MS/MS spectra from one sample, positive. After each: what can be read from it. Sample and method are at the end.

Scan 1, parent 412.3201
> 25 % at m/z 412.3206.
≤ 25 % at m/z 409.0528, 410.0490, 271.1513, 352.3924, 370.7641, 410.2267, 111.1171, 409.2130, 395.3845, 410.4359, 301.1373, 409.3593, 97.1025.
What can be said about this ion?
Best ion formula, uncertain: C27H42NO2+. tR 11.4 min.

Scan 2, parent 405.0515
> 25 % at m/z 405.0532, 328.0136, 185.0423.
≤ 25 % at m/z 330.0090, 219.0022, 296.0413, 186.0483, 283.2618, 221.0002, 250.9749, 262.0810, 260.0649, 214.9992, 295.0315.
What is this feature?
C24H18ClS2+; most likely C24H18ClS2 as [M]+. No structure assigned. tR 11.4 min.
Assigned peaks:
185.0423 C12H9S+
219.0022 C12H8ClS+ loss of C12H10S
250.9749 C12H8ClS2+ loss of C12H10
296.0413 C18H13ClS+•
328.0136 C18H13ClS2+•
405.0532 C24H18ClS2+ (precursor)
Chance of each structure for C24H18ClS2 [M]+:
Clc1ccc(Sc2ccc([S+](c3ccccc3)c3ccccc3)cc2)cc1 (in silico) 0.18
(4-chlorophenyl)-phenyl-(4-phenylsulfanylphenyl)sulfanium, Clc1ccc([S+](c2ccccc2)c2ccc(Sc3ccccc3)cc2)cc1 0.08
something else 0.74

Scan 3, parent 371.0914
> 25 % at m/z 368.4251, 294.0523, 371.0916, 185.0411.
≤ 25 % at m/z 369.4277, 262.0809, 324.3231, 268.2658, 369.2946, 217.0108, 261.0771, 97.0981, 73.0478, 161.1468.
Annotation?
Best ion formula, uncertain: C24H19S2+. tR 11.4 min.

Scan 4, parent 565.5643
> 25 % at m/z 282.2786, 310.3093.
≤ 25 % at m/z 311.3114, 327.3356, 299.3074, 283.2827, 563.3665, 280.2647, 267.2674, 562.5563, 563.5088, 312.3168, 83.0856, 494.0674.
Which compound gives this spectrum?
Candidate ion formulas, none certain: C36H73N2O2+ (score 0.17, explains 43%). tR 11.4 min.

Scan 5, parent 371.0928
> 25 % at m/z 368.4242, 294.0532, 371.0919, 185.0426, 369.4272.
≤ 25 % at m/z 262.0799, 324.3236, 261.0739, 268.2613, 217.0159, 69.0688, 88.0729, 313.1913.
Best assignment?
Best ion formula, uncertain: C24H19S2+. tR 11.5 min.

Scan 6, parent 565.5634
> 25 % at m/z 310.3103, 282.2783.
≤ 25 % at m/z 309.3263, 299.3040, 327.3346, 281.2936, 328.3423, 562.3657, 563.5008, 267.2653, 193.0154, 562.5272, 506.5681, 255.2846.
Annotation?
[M+H]+ of C36H72N2O2; probably N-[2-(hexadecanoylamino)ethyl]octadecanamide, CCCCCCCCCCCCCCCCCC(=O)NCCNC(=O)CCCCCCCCCCCCCCC or a near isomer. tR 11.5 min.
Assigned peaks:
267.2653 C18H35O+
281.2936 C18H37N2+
282.2783 C18H36NO+
299.3040 C18H39N2O+
309.3263 C20H41N2+
310.3103 C20H40NO+
327.3346 C20H43N2O+
Chance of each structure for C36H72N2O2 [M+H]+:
N-[2-(hexadecanoylamino)ethyl]octadecanamide, CCCCCCCCCCCCCCCCCC(=O)NCCNC(=O)CCCCCCCCCCCCCCC 0.72
something else 0.28

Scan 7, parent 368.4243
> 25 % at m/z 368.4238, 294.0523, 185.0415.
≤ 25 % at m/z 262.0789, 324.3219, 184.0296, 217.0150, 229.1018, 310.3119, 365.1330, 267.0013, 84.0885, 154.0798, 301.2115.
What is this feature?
Best ion formula, uncertain: C25H54N+. This scan alone may not settle the call. tR 11.5 min.

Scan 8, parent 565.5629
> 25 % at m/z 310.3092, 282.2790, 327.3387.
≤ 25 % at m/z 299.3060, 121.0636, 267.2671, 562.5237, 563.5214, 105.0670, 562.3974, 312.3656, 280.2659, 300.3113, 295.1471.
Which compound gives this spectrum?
Tentatively N-[2-(hexadecanoylamino)ethyl]octadecanamide, CCCCCCCCCCCCCCCCCC(=O)NCCNC(=O)CCCCCCCCCCCCCCC or a related isomer (C36H72N2O2, [M+H]+). tR 11.5 min.
Assigned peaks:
121.0636 C8H9O+
267.2671 C18H35O+
282.2790 C18H36NO+
299.3060 C18H39N2O+
310.3092 C20H40NO+
Chance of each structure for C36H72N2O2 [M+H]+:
N-[2-(hexadecanoylamino)ethyl]octadecanamide, CCCCCCCCCCCCCCCCCC(=O)NCCNC(=O)CCCCCCCCCCCCCCC 0.69
something else 0.31

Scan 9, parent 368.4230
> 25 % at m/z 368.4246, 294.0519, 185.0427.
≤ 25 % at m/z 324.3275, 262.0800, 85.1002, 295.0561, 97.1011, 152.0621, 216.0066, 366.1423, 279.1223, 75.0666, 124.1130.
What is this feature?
Best ion formula, uncertain: C25H54N+. This scan alone may not settle the call. Some main peaks are unassigned, so the spectrum may be mixed. tR 11.5 min.

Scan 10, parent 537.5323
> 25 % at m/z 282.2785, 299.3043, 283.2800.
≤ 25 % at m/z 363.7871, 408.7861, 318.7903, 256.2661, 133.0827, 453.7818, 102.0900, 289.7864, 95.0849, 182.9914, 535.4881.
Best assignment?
C34H69N2O2+; most likely C34H68N2O2 as [M+H]+. No structure assigned. This scan alone may not settle the call. tR 11.5 min.
Assigned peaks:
102.0900 C5H12NO+
282.2785 C18H36NO+
299.3043 C18H39N2O+
Chance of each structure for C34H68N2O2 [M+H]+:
N-[2-(hexadecanoylamino)ethyl]hexadecanamide, CCCCCCCCCCCCCCCC(=O)NCCNC(=O)CCCCCCCCCCCCCCC 0.28
2-hexyl-N-[2-(2-hexyldecanoylamino)ethyl]decanamide, CCCCCCCCC(CCCCCC)C(=O)NCCNC(=O)C(CCCCCC)CCCCCCCC 0.03
something else 0.69

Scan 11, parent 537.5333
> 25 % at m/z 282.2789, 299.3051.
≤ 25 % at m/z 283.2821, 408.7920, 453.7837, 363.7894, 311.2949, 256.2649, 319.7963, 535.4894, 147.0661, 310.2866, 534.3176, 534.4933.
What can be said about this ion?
Tentatively N-[2-(hexadecanoylamino)ethyl]hexadecanamide, CCCCCCCCCCCCCCCC(=O)NCCNC(=O)CCCCCCCCCCCCCCC or a related isomer (C34H68N2O2, [M+H]+). Likely class: Fatty Acyls. tR 11.5 min.
Assigned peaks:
282.2789 C18H36NO+
299.3051 C18H39N2O+
311.2949 C20H39O2+
Chance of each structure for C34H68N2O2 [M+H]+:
N-[2-(hexadecanoylamino)ethyl]hexadecanamide, CCCCCCCCCCCCCCCC(=O)NCCNC(=O)CCCCCCCCCCCCCCC 0.35
18-(hexadecanoylamino)octadecanamide, CCCCCCCCCCCCCCCC(=O)NCCCCCCCCCCCCCCCCCC(N)=O 0.05
N-[1-(hexadecanoylamino)ethyl]hexadecanamide, CCCCCCCCCCCCCCCC(=O)NC(C)NC(=O)CCCCCCCCCCCCCCC 0.04
2-pentyl-N-[2-(2-pentylundecanoylamino)ethyl]undecanamide, CCCCCCCCCC(CCCCC)C(=O)NCCNC(=O)C(CCCCC)CCCCCCCCC 0.03
something else 0.53

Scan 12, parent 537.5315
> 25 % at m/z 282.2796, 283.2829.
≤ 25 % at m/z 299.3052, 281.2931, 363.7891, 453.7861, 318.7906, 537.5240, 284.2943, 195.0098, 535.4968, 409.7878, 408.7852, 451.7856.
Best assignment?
C34H69N2O2+; most likely C34H68N2O2 as [M+H]+. No structure assigned. This scan alone may not settle the call. tR 11.6 min.
Assigned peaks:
281.2931 C18H37N2+
282.2796 C18H36NO+
284.2943 C18H38NO+
299.3052 C18H39N2O+
Chance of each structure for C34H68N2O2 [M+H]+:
N-[2-(hexadecanoylamino)ethyl]hexadecanamide, CCCCCCCCCCCCCCCC(=O)NCCNC(=O)CCCCCCCCCCCCCCC 0.28
2-hexyl-N-[2-(2-hexyldecanoylamino)ethyl]decanamide, CCCCCCCCC(CCCCCC)C(=O)NCCNC(=O)C(CCCCCC)CCCCCCCC 0.03
something else 0.69

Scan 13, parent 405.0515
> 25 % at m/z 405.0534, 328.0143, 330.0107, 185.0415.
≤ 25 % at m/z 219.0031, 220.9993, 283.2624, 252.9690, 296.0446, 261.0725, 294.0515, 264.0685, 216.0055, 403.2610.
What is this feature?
C24H18ClS2+; most likely C24H18ClS2 as [M]+. No structure assigned. tR 11.7 min.
Assigned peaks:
185.0415 C12H9S+
219.0031 C12H8ClS+ loss of C12H10S
261.0725 C18H13S+ loss of C6H5ClS
328.0143 C18H13ClS2+•
405.0534 C24H18ClS2+ (precursor)
Chance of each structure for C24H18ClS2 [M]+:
Clc1ccc(Sc2ccc([S+](c3ccccc3)c3ccccc3)cc2)cc1 (in silico) 0.18
(4-chlorophenyl)-phenyl-(4-phenylsulfanylphenyl)sulfanium, Clc1ccc([S+](c2ccccc2)c2ccc(Sc3ccccc3)cc2)cc1 0.08
something else 0.74

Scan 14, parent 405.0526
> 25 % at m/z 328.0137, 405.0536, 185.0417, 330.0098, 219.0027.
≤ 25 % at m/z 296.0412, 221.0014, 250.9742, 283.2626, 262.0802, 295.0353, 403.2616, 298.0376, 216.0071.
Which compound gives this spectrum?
C24H18ClS2+; most likely C24H18ClS2 as [M]+. No structure assigned. tR 11.7 min.
Assigned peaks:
185.0417 C12H9S+
219.0027 C12H8ClS+ loss of C12H10S
250.9742 C12H8ClS2+ loss of C12H10
296.0412 C18H13ClS+•
328.0137 C18H13ClS2+•
405.0536 C24H18ClS2+ (precursor)
Chance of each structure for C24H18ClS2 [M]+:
Clc1ccc(Sc2ccc([S+](c3ccccc3)c3ccccc3)cc2)cc1 (in silico) 0.18
(4-chlorophenyl)-phenyl-(4-phenylsulfanylphenyl)sulfanium, Clc1ccc([S+](c2ccccc2)c2ccc(Sc3ccccc3)cc2)cc1 0.08
something else 0.74

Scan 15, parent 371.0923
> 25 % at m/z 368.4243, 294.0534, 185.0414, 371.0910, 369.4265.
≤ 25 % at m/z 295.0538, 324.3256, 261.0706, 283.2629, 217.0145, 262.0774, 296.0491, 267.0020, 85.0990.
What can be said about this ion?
Best ion formula, uncertain: C24H19S2+. Some main peaks are unassigned, so the spectrum may be mixed. tR 11.7 min.

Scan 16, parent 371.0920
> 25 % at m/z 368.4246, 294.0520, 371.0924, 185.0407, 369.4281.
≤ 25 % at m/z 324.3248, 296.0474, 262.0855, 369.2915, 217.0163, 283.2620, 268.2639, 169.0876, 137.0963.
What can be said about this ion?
Best ion formula, uncertain: C24H19S2+. Some main peaks are unassigned, so the spectrum may be mixed. tR 11.8 min.

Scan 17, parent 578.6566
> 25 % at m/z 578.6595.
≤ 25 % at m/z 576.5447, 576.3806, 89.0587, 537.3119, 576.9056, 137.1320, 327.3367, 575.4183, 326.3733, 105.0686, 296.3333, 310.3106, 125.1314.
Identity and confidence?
By mass alone: 137.1320 C10H17+, 125.1314 C9H17+, 89.0587 C4H9O2+. tR 11.8 min.

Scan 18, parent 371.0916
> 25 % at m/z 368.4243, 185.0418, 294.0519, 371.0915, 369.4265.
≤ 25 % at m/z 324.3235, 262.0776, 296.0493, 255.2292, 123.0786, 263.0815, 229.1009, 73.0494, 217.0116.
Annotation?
Best ion formula, uncertain: C24H19S2+. tR 11.8 min.

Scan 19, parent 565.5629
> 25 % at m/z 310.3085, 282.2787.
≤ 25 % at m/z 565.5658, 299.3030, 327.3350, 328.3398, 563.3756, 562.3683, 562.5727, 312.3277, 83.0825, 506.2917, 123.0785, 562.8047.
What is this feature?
Tentatively N-[2-(hexadecanoylamino)ethyl]octadecanamide, CCCCCCCCCCCCCCCCCC(=O)NCCNC(=O)CCCCCCCCCCCCCCC or a related isomer (C36H72N2O2, [M+H]+). tR 11.8 min.
Assigned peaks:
282.2787 C18H36NO+
299.3030 C18H39N2O+
310.3085 C20H40NO+
327.3350 C20H43N2O+
565.5658 C36H73N2O2+ (precursor)
Chance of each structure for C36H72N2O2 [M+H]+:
N-[2-(hexadecanoylamino)ethyl]octadecanamide, CCCCCCCCCCCCCCCCCC(=O)NCCNC(=O)CCCCCCCCCCCCCCC 0.66
something else 0.34

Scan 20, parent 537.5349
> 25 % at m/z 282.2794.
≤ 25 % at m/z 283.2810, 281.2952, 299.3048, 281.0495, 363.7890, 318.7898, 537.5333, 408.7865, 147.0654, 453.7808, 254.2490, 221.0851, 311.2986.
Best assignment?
Tentatively N-[2-(hexadecanoylamino)ethyl]hexadecanamide, CCCCCCCCCCCCCCCC(=O)NCCNC(=O)CCCCCCCCCCCCCCC or a related isomer (C34H68N2O2, [M+H]+). Likely class: Fatty Acyls. tR 11.9 min.
Assigned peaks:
281.2952 C18H37N2+
282.2794 C18H36NO+
299.3048 C18H39N2O+
537.5333 C34H69N2O2+ (precursor)
Chance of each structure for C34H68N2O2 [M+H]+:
N-[2-(hexadecanoylamino)ethyl]hexadecanamide, CCCCCCCCCCCCCCCC(=O)NCCNC(=O)CCCCCCCCCCCCCCC 0.49
something else 0.51

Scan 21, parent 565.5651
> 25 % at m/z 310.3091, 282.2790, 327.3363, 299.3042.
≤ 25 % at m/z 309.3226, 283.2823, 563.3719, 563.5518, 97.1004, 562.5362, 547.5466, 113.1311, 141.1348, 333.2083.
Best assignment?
Tentatively N-[2-(hexadecanoylamino)ethyl]octadecanamide, CCCCCCCCCCCCCCCCCC(=O)NCCNC(=O)CCCCCCCCCCCCCCC or a related isomer (C36H72N2O2, [M+H]+). tR 11.9 min.
Assigned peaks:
97.1004 C7H13+
113.1311 C8H17+
282.2790 C18H36NO+
299.3042 C18H39N2O+
310.3091 C20H40NO+
327.3363 C20H43N2O+
Chance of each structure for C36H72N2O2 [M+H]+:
N-[2-(hexadecanoylamino)ethyl]octadecanamide, CCCCCCCCCCCCCCCCCC(=O)NCCNC(=O)CCCCCCCCCCCCCCC 0.70
something else 0.30

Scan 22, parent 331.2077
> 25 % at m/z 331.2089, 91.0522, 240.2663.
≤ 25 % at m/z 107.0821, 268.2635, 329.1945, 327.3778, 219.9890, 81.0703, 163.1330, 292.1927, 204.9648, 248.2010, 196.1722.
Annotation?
Best ion formula, uncertain: C13H27N6O4+. This spectrum alone may not be enough to confirm it. tR 11.9 min.

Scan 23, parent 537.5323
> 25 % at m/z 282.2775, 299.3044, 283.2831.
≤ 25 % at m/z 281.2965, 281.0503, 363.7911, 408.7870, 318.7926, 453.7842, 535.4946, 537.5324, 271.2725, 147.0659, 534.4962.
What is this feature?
Tentatively N-[2-(hexadecanoylamino)ethyl]hexadecanamide, CCCCCCCCCCCCCCCC(=O)NCCNC(=O)CCCCCCCCCCCCCCC or a related isomer (C34H68N2O2, [M+H]+). Likely class: Fatty Acyls. This scan alone may not settle the call. tR 11.9 min.
Assigned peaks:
282.2775 C18H36NO+
299.3044 C18H39N2O+
537.5324 C34H69N2O2+ (precursor)
Chance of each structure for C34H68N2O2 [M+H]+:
N-[2-(hexadecanoylamino)ethyl]hexadecanamide, CCCCCCCCCCCCCCCC(=O)NCCNC(=O)CCCCCCCCCCCCCCC 0.59
something else 0.41

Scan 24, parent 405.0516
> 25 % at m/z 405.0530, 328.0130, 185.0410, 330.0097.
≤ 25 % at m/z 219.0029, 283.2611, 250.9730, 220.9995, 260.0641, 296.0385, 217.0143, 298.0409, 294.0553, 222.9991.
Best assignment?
C24H18ClS2+; most likely C24H18ClS2 as [M]+. No structure assigned. tR 12.0 min.
Assigned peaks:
185.0410 C12H9S+
219.0029 C12H8ClS+ loss of C12H10S
250.9730 C12H8ClS2+ loss of C12H10
328.0130 C18H13ClS2+•
405.0530 C24H18ClS2+ (precursor)
Chance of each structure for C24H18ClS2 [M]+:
Clc1ccc(Sc2ccc([S+](c3ccccc3)c3ccccc3)cc2)cc1 (in silico) 0.18
(4-chlorophenyl)-phenyl-(4-phenylsulfanylphenyl)sulfanium, Clc1ccc([S+](c2ccccc2)c2ccc(Sc3ccccc3)cc2)cc1 0.08
something else 0.74

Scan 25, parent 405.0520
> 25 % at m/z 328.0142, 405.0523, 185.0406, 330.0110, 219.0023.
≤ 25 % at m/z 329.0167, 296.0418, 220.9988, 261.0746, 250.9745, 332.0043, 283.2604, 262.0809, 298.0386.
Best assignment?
C24H18ClS2+; most likely C24H18ClS2 as [M]+. No structure assigned. tR 12.0 min.
Assigned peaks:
185.0406 C12H9S+
219.0023 C12H8ClS+ loss of C12H10S
250.9745 C12H8ClS2+ loss of C12H10
296.0418 C18H13ClS+•
328.0142 C18H13ClS2+•
405.0523 C24H18ClS2+ (precursor)
Chance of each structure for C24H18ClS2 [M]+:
Clc1ccc(Sc2ccc([S+](c3ccccc3)c3ccccc3)cc2)cc1 (in silico) 0.18
(4-chlorophenyl)-phenyl-(4-phenylsulfanylphenyl)sulfanium, Clc1ccc([S+](c2ccccc2)c2ccc(Sc3ccccc3)cc2)cc1 0.08
something else 0.74

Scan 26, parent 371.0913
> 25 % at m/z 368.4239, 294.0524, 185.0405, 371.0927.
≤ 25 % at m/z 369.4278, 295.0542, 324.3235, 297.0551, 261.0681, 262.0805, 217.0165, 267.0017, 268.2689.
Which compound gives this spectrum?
Best ion formula, uncertain: C24H19S2+. Some main peaks are unassigned, so the spectrum may be mixed. tR 12.0 min.

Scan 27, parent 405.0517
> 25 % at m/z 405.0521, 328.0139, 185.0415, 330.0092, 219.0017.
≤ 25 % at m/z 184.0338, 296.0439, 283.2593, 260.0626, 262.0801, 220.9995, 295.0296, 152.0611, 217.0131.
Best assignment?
C24H18ClS2+; most likely C24H18ClS2 as [M]+. No structure assigned. tR 12.1 min.
Assigned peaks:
184.0338 C12H8S+•
185.0415 C12H9S+
217.0131 C12H9S2+ loss of C12H9Cl
219.0017 C12H8ClS+ loss of C12H10S
328.0139 C18H13ClS2+•
405.0521 C24H18ClS2+ (precursor)
Chance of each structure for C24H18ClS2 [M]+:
Clc1ccc(Sc2ccc([S+](c3ccccc3)c3ccccc3)cc2)cc1 (in silico) 0.18
(4-chlorophenyl)-phenyl-(4-phenylsulfanylphenyl)sulfanium, Clc1ccc([S+](c2ccccc2)c2ccc(Sc3ccccc3)cc2)cc1 0.08
something else 0.74

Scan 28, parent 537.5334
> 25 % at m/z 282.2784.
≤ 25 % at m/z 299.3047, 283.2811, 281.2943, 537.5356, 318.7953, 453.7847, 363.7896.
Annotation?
Tentatively N-[2-(hexadecanoylamino)ethyl]hexadecanamide, CCCCCCCCCCCCCCCC(=O)NCCNC(=O)CCCCCCCCCCCCCCC or a related isomer (C34H68N2O2, [M+H]+). Likely class: Fatty Acyls. tR 12.1 min.
Assigned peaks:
281.2943 C18H37N2+
282.2784 C18H36NO+
299.3047 C18H39N2O+
537.5356 C34H69N2O2+ (precursor)
Chance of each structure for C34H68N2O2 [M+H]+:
N-[2-(hexadecanoylamino)ethyl]hexadecanamide, CCCCCCCCCCCCCCCC(=O)NCCNC(=O)CCCCCCCCCCCCCCC 0.68
something else 0.32

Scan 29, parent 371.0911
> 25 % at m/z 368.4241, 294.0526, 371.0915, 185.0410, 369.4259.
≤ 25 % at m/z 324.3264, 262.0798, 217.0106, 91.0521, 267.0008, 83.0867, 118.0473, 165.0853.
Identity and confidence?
Best ion formula, uncertain: C24H19S2+. tR 12.1 min.

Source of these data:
Acquired on: impact
Material: Pseudomonas aeruginosa secondary metabolite standards (PA mix)
Run type: standard
Data set: Porcine Gastric Mucin Impacts Pseudomonas aeruginosa Chemotype
